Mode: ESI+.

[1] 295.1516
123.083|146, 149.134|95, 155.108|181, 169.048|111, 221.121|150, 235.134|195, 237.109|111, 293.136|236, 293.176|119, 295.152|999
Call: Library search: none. No formula scored well. By mass alone: 155.108 C9H15O2+. RT = 8.5 min

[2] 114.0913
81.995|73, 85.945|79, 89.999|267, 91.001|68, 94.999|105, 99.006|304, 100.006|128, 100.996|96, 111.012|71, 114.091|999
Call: Composition C6H12NO+; not identified further. This scan alone may not settle the call. RT = 8.4 min

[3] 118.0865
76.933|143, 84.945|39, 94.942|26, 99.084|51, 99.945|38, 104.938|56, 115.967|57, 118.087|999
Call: Best ion formula, uncertain: C5H12NO2+. RT = 8.3 min

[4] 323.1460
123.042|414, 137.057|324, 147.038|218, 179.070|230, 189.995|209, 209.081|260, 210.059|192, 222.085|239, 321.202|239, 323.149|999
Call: Best ion formula, uncertain: C15H24NaO6+. The call may need more than this one scan. RT = 8.3 min

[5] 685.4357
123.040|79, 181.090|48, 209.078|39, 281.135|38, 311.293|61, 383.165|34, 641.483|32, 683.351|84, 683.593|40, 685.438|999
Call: Composition C42H63NaO4P+; not identified further. This ion alone may not settle the call. RT = 8.5 min

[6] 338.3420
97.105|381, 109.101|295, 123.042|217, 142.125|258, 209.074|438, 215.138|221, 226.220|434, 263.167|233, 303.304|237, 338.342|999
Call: Best ion formula, uncertain: C22H44NO+. This scan alone may not settle the call. Some main peaks are unassigned, so the spectrum may be mixed. RT = 8.3 min

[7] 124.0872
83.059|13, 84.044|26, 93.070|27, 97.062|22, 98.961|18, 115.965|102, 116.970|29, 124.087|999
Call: Best ion formula, uncertain: C6H10N3+. RT = 8.5 min

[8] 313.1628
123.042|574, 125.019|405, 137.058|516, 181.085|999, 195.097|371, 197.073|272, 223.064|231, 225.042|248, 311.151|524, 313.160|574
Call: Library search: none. No formula scored well. RT = 8.5 min

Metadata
Source: Gordonibacter sp.
Acquired on: maXis
Preparation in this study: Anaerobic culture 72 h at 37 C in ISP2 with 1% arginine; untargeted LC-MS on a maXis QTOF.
Time: 72 h
Setting: anaerobic, 37 C
Strain: 28C
Medium: ISP2 with 1% arginine
Method: maXis
Project: UCSF E lenta cultures of 30 isolates
